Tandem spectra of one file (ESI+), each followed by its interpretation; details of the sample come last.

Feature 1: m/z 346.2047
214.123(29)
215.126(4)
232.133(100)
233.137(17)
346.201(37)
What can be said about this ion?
Best ion formula, uncertain: C20H28NO4+. Estimated probability 0.66. Retention 19.0 min.
Peaks: 214.123 = C14H16NO+; 232.133 = C14H18NO2+; 346.201 = precursor

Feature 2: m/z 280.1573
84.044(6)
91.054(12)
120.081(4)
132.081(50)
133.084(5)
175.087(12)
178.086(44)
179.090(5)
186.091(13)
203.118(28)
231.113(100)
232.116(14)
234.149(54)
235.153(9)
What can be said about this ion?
The ion is C15H22NO4+. Estimated probability 1.00. Retention 19.0 min.
Peaks: 84.044 = C4H6NO+; 91.054 = C7H7+; 120.081 = C8H10N+; 132.081 = C9H10N+; 178.086 = C10H12NO2+; 186.091 = C12H12NO+ (loss of C3H10O3); 234.149 = C14H20NO2+ (loss of CH2O2)

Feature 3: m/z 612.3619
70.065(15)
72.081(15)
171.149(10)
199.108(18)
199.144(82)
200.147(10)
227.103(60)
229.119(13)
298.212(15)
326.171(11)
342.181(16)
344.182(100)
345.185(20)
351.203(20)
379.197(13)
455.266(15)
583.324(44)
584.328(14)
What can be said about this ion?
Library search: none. No confident formula. By mass alone: 171.149 C9H19N2O+, 72.081 C4H10N+, 70.065 C4H8N+. Retention 19.1 min.

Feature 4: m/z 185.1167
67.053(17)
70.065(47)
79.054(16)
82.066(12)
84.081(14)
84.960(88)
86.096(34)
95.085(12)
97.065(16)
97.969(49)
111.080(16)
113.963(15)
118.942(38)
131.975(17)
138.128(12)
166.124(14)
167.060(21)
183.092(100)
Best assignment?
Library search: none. No confident formula. By mass alone: 111.080 C7H11O+, 97.065 C6H9O+, 95.085 C7H11+, 79.054 C6H7+. Retention 19.1 min.

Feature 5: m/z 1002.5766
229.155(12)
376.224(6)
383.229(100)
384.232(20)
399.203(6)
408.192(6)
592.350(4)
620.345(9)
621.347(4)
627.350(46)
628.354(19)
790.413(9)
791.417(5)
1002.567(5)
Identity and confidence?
Likely formula C52H75N9O11 ([M+H]+, ion C52H76N9O11+). Estimated probability 0.88. Retention 19.2 min.
Peaks: 229.155 = C11H21N2O3+; 408.192 = C23H26N3O4+; 790.413 = C41H56N7O9+; 1002.567 = precursor

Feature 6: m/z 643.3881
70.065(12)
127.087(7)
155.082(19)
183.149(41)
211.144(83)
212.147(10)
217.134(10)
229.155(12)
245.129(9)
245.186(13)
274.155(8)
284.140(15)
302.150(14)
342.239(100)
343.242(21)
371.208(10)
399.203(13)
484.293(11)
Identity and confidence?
Tentatively CCC(C)C(NC(=O)C1CCCN1C(=O)C(Cc1ccccc1)NC(=O)C1CCCN1C(=O)CN)C(=O)NC(CC(C)C)C(=O)O or a related isomer (C33H50N6O7, [M+H]+). Estimated probability 0.51. Retention 19.2 min.
Candidates for C33H50N6O7 [M+H]+, with the chance of each: CCC(C)C(NC(=O)C(NC(=O)C1CCCN1C(=O)C(Cc1ccccc1)NC(=O)C1CCCN1C(=O)CN)C(C)CC)C(=O)O (20%); CCC(C)C(NC(=O)C1CCCN1C(=O)C(Cc1ccccc1)NC(=O)C1CCCN1C(=O)CN)C(=O)NC(CC(C)C)C(=O)O (8%); not listed (72%)
Peaks: 70.065 = C4H8N+; 127.087 = C6H11N2O+; 155.082 = C7H11N2O2+; 183.149 = C10H19N2O+; 211.144 = C11H19N2O2+; 217.134 = C13H17N2O+; 229.155 = C11H21N2O3+; 245.129 = C14H17N2O2+; 245.186 = C12H25N2O3+; 274.155 = C15H20N3O2+; 284.140 = C16H18N3O2+; 302.150 = C16H20N3O3+; 342.239 = C17H32N3O4+; 371.208 = C20H27N4O3+; 399.203 = C21H27N4O4+; 484.293 = C26H38N5O4+

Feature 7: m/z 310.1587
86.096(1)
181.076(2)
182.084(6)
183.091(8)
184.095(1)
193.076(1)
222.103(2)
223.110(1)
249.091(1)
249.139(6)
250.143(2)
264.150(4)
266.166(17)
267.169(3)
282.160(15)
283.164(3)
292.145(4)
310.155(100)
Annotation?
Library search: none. Tentative formulas, best first: C18H20N3O2+, score 0.89. If right, neutral C18H19N3O2, [M+H]+. Under C18H20N3O2+: assigned ions: 292.145 C18H18N3O+, 282.160 C17H20N3O+, 266.166 C17H20N3+, 264.150 C17H18N3+, 249.139 C17H17N2+, 249.091 C17H13O2+, 222.103 C14H12N3+, 193.076 C13H9N2+, 183.091 C12H11N2+, 181.076 C12H9N2+, 86.096 C5H12N+. Precursor loses H2O to 292.145, CO to 282.160, CO2 to 266.166, CH2O2 to 264.150. Retention 19.3 min.

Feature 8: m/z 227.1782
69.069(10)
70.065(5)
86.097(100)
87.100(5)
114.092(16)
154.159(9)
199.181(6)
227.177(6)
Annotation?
Tentatively Cyclo(L-leucyl-leucyl), CC(C)CC1NC(=O)C(CC(C)C)NC1=O or a related isomer (C12H22N2O2, [M+H]+). Estimated probability 0.52. Retention 19.3 min.
Candidates for C12H22N2O2 [M+H]+, with the chance of each: Cyclo(L-leucyl-leucyl), CC(C)CC1NC(=O)C(CC(C)C)NC1=O (31%); Cyclo-(Leu-Ile), CCC(C)C1N=C(O)C(CC(C)C)N=C1O (4%); not listed (65%)
Peaks: 69.069 = C5H9+; 70.065 = C4H8N+; 86.097 = C5H12N+; 114.092 = C6H12NO+; 154.159 = C10H20N+ (loss of C2H3NO2); 199.181 = C11H23N2O+ (loss of CO); 227.177 = precursor

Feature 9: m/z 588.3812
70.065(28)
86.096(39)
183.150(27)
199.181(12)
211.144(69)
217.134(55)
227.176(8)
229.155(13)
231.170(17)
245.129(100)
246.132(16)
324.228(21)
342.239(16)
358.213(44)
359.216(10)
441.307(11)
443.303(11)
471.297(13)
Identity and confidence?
Tentatively CCC(C)C(NC(=O)C1CCCN1C(=O)C(N)Cc1ccccc1)C(=O)NC(CC(C)C)C(=O)NC(C(=O)O)C(C)C or a related isomer (C31H49N5O6, [M+H]+). Estimated probability 0.52. Retention 19.3 min.
Candidates for C31H49N5O6 [M+H]+, with the chance of each: CCC(C)C(NC(=O)C(NC(=O)C1CCCN1C(=O)C(N)Cc1ccccc1)C(C)CC)C(=O)NC(C(=O)O)C(C)C (15%); CCC(C)C(NC(=O)C1CCCN1C(=O)C(N)Cc1ccccc1)C(=O)NC(CC(C)C)C(=O)NC(C(=O)O)C(C)C (4%); not listed (81%)
Peaks: 70.065 = C4H8N+; 86.096 = C5H12N+; 183.150 = C10H19N2O+; 199.181 = C11H23N2O+; 211.144 = C11H19N2O2+; 217.134 = C13H17N2O+; 227.176 = C12H23N2O2+; 229.155 = C11H21N2O3+; 231.170 = C11H23N2O3+; 245.129 = C14H17N2O2+; 324.228 = C17H30N3O3+; 342.239 = C17H32N3O4+; 358.213 = C20H28N3O3+; 441.307 = C22H41N4O5+; 443.303 = C25H39N4O3+; 471.297 = C26H39N4O4+

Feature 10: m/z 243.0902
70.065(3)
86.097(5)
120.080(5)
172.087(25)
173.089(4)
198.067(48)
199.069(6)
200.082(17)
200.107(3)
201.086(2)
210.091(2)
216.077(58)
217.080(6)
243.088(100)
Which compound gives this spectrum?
[M+H]+ of C12H10N4O2, probably lumichrome, Cc1cc2nc3[nH]c(=O)[nH]c(=O)c3nc2cc1C. Estimated probability 0.80. Retention 19.3 min.
Candidates for C12H10N4O2 [M+H]+, with the chance of each: lumichrome, Cc1cc2nc3[nH]c(=O)[nH]c(=O)c3nc2cc1C (80%); 8,9-dimethyl-1H-pyrimido[5,4-c]cinnoline-2,4-dione, Cc1cc2nnc3c(=O)[nH]c(=O)[nH]c3c2cc1C (4%); 6,9-dimethyl-1H-benzo[g]pteridine-2,4-dione, Cc1ccc(C)c2nc3c(=O)[nH]c(=O)[nH]c3nc12 (3%); not listed (13%)
Peaks: 172.087 = C10H10N3+ (loss of C2HNO2); 198.067 = C11H8N3O+ (loss of CH3NO); 200.082 = C11H10N3O+ (loss of HNCO); 216.077 = C11H10N3O2+ (loss of HCN); 243.088 = precursor

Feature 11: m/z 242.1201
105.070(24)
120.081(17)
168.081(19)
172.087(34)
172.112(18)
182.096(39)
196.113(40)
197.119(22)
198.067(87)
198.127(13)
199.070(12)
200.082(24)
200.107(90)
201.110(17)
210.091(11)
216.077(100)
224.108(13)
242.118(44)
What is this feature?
The ion is C15H16NO2+. Estimated probability 0.93. Retention 19.4 min.
Peaks: 105.070 = C8H9+; 120.081 = C8H10N+; 168.081 = C12H10N+ (loss of C3H6O2); 172.112 = C12H14N+ (loss of C3H2O2); 182.096 = C13H12N+ (loss of C2H4O2); 196.113 = C14H14N+ (loss of CH2O2); 197.119 = C14H15N+•; 198.067 = C13H10O2+•; 200.107 = C13H14NO+ (loss of C2H2O); 224.108 = C15H14NO+ (loss of H2O); 242.118 = precursor

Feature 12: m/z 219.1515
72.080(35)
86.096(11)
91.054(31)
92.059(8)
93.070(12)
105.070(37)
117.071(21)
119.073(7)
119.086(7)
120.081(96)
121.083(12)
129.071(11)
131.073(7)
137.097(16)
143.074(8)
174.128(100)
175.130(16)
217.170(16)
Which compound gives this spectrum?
Likely formula C13H18N2O ([M+H]+, ion C13H19N2O+). Estimated probability 0.83. Retention 19.5 min.
Peaks: 72.080 = C4H10N+; 86.096 = C5H12N+; 91.054 = C7H7+; 93.070 = C7H9+; 105.070 = C8H9+; 117.071 = C9H9+; 119.086 = C9H11+; 120.081 = C8H10N+ (loss of C5H9NO); 137.097 = C9H13O+ (loss of C4H6N2); 174.128 = C12H16N+ (loss of CH3NO)

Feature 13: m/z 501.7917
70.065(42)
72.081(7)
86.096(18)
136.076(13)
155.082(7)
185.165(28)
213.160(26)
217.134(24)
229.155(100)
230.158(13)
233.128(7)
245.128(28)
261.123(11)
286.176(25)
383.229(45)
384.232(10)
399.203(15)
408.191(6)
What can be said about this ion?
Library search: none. No confident formula. By mass alone: 155.082 C7H11N2O2+, 136.076 C8H10NO+, 86.096 C5H12N+, 72.081 C4H10N+, 70.065 C4H8N+. Retention 19.5 min.

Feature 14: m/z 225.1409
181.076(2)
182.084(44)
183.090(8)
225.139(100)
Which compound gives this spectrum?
Tentatively 1-butyl-9H-pyrido[3,4-b]indole, CCCCc1nccc2c1[nH]c1ccccc12 or a related isomer (C15H16N2, [M+H]+). Estimated probability 0.50. Retention 19.5 min.
Candidates for C15H16N2 [M+H]+, with the chance of each: 1-(2-methylpropyl)-9H-pyrido[3,4-b]indole, CC(C)Cc1nccc2c1[nH]c1ccccc12 (30%); 1-butyl-9H-pyrido[3,4-b]indole, CCCCc1nccc2c1[nH]c1ccccc12 (16%); Marinoquinoline B, CC(C)Cc1nc2ccccc2c2cc[nH]c12 (4%); not listed (50%)
Peaks: 181.076 = C12H9N2+ (loss of C3H8); 182.084 = C12H10N2+•; 225.139 = precursor

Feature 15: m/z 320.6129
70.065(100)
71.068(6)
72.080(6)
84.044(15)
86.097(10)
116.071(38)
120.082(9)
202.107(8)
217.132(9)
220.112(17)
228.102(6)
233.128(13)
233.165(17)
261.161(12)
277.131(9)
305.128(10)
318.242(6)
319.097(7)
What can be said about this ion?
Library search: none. No confident formula. By mass alone: 116.071 C5H10NO2+, 84.044 C4H6NO+, 70.065 C4H8N+. Retention 19.6 min.

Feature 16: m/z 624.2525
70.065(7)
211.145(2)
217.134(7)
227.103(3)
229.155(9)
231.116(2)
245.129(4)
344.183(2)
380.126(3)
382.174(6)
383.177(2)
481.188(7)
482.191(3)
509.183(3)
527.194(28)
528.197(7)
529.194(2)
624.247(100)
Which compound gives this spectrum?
Likely formula C29H39N5O7S ([M+Na]+, ion C29H39N5NaO7S+). Estimated probability 0.86. Retention 19.6 min.
Peaks: 70.065 = C4H8N+; 211.145 = C11H19N2O2+; 217.134 = C13H17N2O+; 227.103 = C10H15N2O4+; 229.155 = C11H21N2O3+; 481.188 = C23H30N4NaO4S+; 509.183 = C24H30N4NaO5S+; 527.194 = C24H32N4NaO6S+ (loss of C5H7NO); 624.247 = precursor

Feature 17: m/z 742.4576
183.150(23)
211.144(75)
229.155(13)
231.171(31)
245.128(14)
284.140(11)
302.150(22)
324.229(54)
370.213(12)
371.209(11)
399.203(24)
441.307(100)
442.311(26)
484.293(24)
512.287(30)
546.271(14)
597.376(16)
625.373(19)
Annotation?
Tentatively CCC(C)C(NC(=O)C(NC(=O)C1CCCN1C(=O)C(Cc1ccccc1)NC(=O)C1CCCN1C(=O)CN)C(C)CC)C(=O)NC(C(=O)O)C(C)C or a related isomer (C38H59N7O8, [M+H]+). Estimated probability 0.52. Retention 19.6 min.
Candidates for C38H59N7O8 [M+H]+, with the chance of each: CCC(C)C(NC(=O)C(NC(=O)C1CCCN1C(=O)C(Cc1ccccc1)NC(=O)C1CCCN1C(=O)CN)C(C)CC)C(=O)NC(C(=O)O)C(C)C (42%); CCC(C)C(NC(=O)C1CCCN1C(=O)C(Cc1ccccc1)NC(=O)C1CCCN1C(=O)CN)C(=O)NC(CC(C)C)C(=O)NC(C(=O)O)C(C)C (12%); not listed (46%)
Peaks: 183.150 = C10H19N2O+; 211.144 = C11H19N2O2+; 229.155 = C11H21N2O3+; 231.171 = C11H23N2O3+; 245.128 = C14H17N2O2+; 284.140 = C16H18N3O2+; 302.150 = C16H20N3O3+; 324.229 = C17H30N3O3+; 370.213 = C21H28N3O3+; 441.307 = C22H41N4O5+; 512.287 = C27H38N5O5+; 597.376 = C32H49N6O5+

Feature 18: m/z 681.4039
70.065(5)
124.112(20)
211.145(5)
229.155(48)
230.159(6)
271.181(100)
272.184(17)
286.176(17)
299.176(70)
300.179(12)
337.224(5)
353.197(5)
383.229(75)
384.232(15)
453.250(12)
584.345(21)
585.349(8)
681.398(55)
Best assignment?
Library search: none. No confident formula. By mass alone: 124.112 C8H14N+, 70.065 C4H8N+. Retention 19.7 min.

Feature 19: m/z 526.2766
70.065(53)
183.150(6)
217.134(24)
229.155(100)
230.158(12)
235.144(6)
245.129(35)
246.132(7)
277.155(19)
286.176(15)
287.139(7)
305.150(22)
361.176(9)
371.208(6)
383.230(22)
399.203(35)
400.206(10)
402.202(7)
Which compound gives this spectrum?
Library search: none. No confident formula. By mass alone: 70.065 C4H8N+. Retention 19.7 min.

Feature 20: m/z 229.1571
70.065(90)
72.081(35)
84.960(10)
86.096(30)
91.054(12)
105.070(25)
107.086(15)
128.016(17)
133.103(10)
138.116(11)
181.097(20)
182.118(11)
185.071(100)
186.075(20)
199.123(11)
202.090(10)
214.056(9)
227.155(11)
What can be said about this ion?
Likely formula C11H20N2O3 ([M+H]+, ion C11H21N2O3+). This scan alone may not settle the call. Estimated probability 0.78. Retention 19.8 min.
Peaks: 70.065 = C4H8N+; 72.081 = C4H10N+; 86.096 = C5H12N+; 91.054 = C7H7+; 105.070 = C8H9+; 107.086 = C8H11+; 181.097 = C9H13N2O2+ (loss of C2H8O); 182.118 = C10H16NO2+ (loss of CH5NO)

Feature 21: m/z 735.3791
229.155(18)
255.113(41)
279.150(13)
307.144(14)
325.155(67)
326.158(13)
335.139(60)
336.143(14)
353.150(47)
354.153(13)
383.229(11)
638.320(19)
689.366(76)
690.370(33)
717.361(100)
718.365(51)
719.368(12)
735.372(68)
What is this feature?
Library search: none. No confident formula. Precursor loses H2O to 717.361, CH2O2 to 689.366. Retention 19.8 min.

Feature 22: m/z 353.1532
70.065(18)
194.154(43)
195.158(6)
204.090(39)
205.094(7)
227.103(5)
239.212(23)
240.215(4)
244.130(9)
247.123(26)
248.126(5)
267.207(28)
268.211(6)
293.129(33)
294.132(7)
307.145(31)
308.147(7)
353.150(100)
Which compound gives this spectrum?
Likely formula C20H20N2O4 ([M+H]+, ion C20H21N2O4+). Estimated probability 0.98. Retention 19.9 min.
Peaks: 70.065 = C4H8N+; 204.090 = C11H12N2O2+•; 227.103 = C10H15N2O4+; 247.123 = C17H15N2+; 293.129 = C18H17N2O2+ (loss of C2H4O2); 307.145 = C19H19N2O2+ (loss of CH2O2); 353.150 = precursor

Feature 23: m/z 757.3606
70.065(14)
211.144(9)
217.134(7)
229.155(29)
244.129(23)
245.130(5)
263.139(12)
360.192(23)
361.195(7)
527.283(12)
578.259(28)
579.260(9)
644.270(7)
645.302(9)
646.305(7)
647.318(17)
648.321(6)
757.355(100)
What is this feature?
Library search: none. No confident formula. By mass alone: 70.065 C4H8N+. Retention 19.9 min.

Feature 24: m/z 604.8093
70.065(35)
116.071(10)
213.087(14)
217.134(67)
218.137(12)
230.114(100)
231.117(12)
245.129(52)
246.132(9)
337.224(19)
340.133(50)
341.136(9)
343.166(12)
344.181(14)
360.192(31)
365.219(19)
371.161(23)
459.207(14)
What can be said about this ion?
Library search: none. No confident formula. By mass alone: 116.071 C5H10NO2+, 70.065 C4H8N+. Retention 19.9 min.

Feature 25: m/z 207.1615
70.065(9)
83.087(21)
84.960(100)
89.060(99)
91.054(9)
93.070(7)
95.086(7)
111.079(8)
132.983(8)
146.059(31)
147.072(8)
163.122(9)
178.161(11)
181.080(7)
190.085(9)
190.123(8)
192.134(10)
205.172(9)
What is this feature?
Best ion formula, uncertain: C10H23O4+. Retention 20.0 min.

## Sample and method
MS platform: maXis
Preparation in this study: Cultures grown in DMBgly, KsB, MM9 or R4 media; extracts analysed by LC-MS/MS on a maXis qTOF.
Sample: run type: medium control; medium: MM9
Dataset: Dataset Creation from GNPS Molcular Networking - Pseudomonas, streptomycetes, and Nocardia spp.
Keywords: paired omics, Pseudomonas, Nocardia, Streptomycetes
